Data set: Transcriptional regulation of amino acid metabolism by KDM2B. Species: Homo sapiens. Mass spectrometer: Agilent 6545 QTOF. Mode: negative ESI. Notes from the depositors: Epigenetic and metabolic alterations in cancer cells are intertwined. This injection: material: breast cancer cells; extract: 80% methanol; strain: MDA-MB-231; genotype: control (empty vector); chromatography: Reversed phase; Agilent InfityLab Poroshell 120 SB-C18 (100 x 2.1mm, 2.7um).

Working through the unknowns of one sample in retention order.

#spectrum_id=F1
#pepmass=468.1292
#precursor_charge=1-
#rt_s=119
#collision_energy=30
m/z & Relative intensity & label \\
128.034 & 341 & C5H6NO3- \\
143.045 & 425 & C5H7N2O3- \\
160.006 & 249 & C5H6NO3S- \\
179.045 & 158 & C8H7N2O3- \\
210.087 & 189 & C9H12N3O3- \\
254.077 & 381 & C12H14O6-• \\
272.088 & 520 &  \\
288.066 & 139 & C6H14N3O10- \\
306.079 & 1000 & C15H16NO4S- \\
378.100 & 183 & C14H20NO11- (C2H6N2S lost) \\
-> C16H26N3O11S-; most likely C16H27N3O11S as [M-H]-. No structure assigned. Class: Carboxylic acids and derivatives. (p = 0.86)

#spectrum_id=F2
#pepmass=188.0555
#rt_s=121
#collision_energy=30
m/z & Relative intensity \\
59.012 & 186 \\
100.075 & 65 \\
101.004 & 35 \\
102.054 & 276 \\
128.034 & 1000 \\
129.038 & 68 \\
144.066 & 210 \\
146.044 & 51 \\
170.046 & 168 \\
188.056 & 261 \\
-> Losses from the precursor: C2H4O2 to 128.034, C3H2O3 to 102.054, C5H7NO3 to 59.012. No confident formula. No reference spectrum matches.

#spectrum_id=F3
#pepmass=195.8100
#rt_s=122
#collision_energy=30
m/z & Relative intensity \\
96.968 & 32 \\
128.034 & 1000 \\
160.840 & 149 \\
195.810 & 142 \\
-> Reads as inorganic or metal-containing ion. (p = 0.80) The spectrum may be mixed.

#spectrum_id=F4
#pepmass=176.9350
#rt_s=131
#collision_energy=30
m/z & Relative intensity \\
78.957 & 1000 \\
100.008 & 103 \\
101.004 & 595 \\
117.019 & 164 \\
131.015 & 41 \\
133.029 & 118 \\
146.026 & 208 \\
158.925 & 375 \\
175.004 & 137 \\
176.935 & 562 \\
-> Losses from the precursor: H3PO4 to 78.957. No confident formula. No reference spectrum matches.

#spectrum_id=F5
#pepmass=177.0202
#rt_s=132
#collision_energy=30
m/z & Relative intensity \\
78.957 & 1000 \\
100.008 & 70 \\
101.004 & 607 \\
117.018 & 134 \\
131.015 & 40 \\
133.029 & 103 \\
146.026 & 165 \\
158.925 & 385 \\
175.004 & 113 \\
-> Losses from the precursor: CO2 to 133.029. No confident formula. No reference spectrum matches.

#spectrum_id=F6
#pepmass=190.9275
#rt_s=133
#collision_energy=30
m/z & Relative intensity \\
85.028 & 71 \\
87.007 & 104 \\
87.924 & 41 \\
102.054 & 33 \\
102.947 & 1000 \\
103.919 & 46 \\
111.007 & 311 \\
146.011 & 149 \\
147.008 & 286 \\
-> Reads as inorganic or metal-containing ion. A better scan would help confirm this. (p = 0.78)

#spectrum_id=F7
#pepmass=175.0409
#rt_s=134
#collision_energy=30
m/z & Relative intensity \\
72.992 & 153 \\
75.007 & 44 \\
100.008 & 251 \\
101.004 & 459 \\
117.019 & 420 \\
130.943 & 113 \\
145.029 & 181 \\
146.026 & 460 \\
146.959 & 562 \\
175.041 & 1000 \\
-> Losses from the precursor: CH2O to 145.029, C2H5NO2 to 100.008. No confident formula. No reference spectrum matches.

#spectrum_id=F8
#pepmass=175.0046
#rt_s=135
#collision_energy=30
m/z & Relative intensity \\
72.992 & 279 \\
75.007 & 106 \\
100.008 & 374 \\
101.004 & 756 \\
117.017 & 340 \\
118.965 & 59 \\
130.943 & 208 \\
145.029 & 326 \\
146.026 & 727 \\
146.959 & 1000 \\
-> Losses from the precursor: C2H2O3 to 101.004. No confident formula. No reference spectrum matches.

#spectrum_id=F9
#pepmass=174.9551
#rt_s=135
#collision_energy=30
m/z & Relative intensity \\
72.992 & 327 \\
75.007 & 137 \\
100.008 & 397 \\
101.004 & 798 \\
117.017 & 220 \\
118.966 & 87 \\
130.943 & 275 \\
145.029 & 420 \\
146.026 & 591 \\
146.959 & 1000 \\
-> Losses from the precursor: CO to 146.959. No confident formula. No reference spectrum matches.

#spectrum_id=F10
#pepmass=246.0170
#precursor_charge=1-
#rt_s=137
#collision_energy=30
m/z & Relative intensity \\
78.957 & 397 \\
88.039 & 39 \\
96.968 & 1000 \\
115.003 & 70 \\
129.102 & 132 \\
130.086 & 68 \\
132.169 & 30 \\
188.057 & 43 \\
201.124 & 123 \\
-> No confident formula. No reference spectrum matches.

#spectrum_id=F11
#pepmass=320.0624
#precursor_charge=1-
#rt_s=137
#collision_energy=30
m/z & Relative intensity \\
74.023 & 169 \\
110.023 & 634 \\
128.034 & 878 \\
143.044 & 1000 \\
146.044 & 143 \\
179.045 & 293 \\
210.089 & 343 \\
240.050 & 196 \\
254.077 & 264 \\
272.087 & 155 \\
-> C11H14NO10-; most likely C11H15NO10 as [M-H]-. No structure assigned.

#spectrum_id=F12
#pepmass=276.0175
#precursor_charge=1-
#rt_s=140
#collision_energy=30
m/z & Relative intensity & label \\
90.948 & 38 &  \\
103.919 & 170 &  \\
186.021 & 1000 & C7H8NO3S- (C2H2O4 lost) \\
204.031 & 103 &  \\
230.013 & 271 &  \\
248.022 & 473 & C8H10NO6S- (CO lost) \\
-> Ion formula probably C9H10NO7S-. (p = 0.67)

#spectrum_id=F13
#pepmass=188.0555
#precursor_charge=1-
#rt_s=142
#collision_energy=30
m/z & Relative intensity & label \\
59.013 & 275 & C2H3O2- \\
88.039 & 289 & C3H6NO2- \\
100.008 & 111 &  \\
101.004 & 348 &  \\
102.055 & 372 & C4H8NO2- (C3H2O3 lost) \\
128.034 & 710 & C5H6NO3- (C2H4O2 lost) \\
130.049 & 1000 & C5H8NO3- (C2H2O2 lost) \\
144.066 & 274 & C6H10NO3- (CO2 lost) \\
145.015 & 179 &  \\
170.046 & 279 &  \\
-> Ion formula probably C7H10NO5-. A better scan would help confirm this. (p = 0.79)

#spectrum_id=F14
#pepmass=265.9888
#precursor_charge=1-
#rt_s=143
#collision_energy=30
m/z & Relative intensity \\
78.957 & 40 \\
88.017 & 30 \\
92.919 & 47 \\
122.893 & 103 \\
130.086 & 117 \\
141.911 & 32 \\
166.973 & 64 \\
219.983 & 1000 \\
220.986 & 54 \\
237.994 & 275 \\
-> Reads as inorganic or metal-containing ion. (p = 0.80)

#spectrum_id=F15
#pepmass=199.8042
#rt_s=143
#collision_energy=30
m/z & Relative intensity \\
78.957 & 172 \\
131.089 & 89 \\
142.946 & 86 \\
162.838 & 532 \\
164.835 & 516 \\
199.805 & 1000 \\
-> Reads as inorganic or metal-containing ion. A better scan would help confirm this. (p = 0.78)
